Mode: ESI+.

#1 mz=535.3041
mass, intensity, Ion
81.0705, 5.6, C6H9+
107.0874, 6.3, 
109.0987, 6.3, 
121.1010, 8.6, C9H13+
126.0219, 15.9, C2H8NO3S+
135.1176, 5.8, C10H15+
144.1020, 20.5, C7H14NO2+
148.0017, 7.4, 
158.1023, 6.2, 
165.0894, 14.2, 
213.1615, 5.2, 
231.1744, 7.8, C16H23O+
241.1267, 5.4, C13H21O2S+
249.1838, 22.3, 
325.2401, 7.3, C22H31NO+•
394.2510, 5.7, 
409.3126, 8.1, 
410.2900, 66.3, C23H40NO5+
411.2502, 32.1, C21H35N2O6+
411.2940, 12.9, 
412.2585, 16.5, C21H36N2O6+•
412.3022, 17.5, 
413.3131, 6.0, 
445.2260, 5.9, C22H37O7S+ (loss of C3H10N2O)
446.2217, 6.3, C21H36NO7S+ (loss of C4H11NO)
461.2095, 9.7, C21H35NO8S+•
463.2388, 6.5, 
535.3059, 100.0, precursor
Interpretation: Likely formula C25H46N2O8S ([M+H]+, ion C25H47N2O8S+). A better scan would help confirm this. Elutes at 4.9 min.
Ranked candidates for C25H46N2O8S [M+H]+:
C[N+](C)(C)CC(CC(=O)[O-])OC(=O)CCCCCCCC=CCCCCCC(=O)NCCS(=O)(=O)O (in silico): 16%
none of these: 84%

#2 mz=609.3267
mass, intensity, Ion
124.0763, 5.4, C7H10NO+
164.0709, 3.0, 
180.1021, 100.0, C10H14NO2+
181.1052, 10.4, 
182.0819, 3.8, 
287.1400, 3.9, 
301.1560, 2.2, 
303.1700, 41.9, C17H23N2O3+
304.1726, 5.9, 
317.1470, 2.9, 
484.2469, 4.2, 
486.2645, 2.6, 
Interpretation: Likely formula C33H44N4O7 ([M+H]+, ion C33H45N4O7+). Elutes at 4.9 min.
Ranked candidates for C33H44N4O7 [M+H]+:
CCC1=C(C)C(Cc2[nH]c(Cc3[nH]c(CC4NC(=O)C(C)=C4CCO)c(C)c3CCC(=O)O)c(CCC(=O)O)c2C)NC1=O: 30%
CC=C1C(=O)NC(Cc2[nH]c(Cc3[nH]c(=CC4NC(=O)C(C)C4CC)c(=CO)c3CCC(=O)O)c(CCC(=O)O)c2C)C1C: 4%
CCC1C(=O)NC(Cc2[nH]c(Cc3[nH]c(C=C4NC(=O)C(C)C4CC)c(C)c3CCC(=O)O)c(CCC(=O)O)c2C)C1=CO: 4%
none of these: 62%

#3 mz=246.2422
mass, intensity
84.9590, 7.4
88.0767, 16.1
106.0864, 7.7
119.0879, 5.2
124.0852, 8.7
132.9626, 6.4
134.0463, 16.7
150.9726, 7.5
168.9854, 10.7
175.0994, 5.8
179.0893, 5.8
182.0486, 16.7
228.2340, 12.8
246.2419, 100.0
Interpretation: Tentative composition C14H32NO2+. A better scan would help confirm this. Elutes at 4.9 min.

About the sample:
Sample origin: Acinonyx jubatus
MS platform: maXis
Sample: treatment: diet change to new meat diet; material: feces; health: healthy; method: C18 positive ESI maXis; time: Day 10
Data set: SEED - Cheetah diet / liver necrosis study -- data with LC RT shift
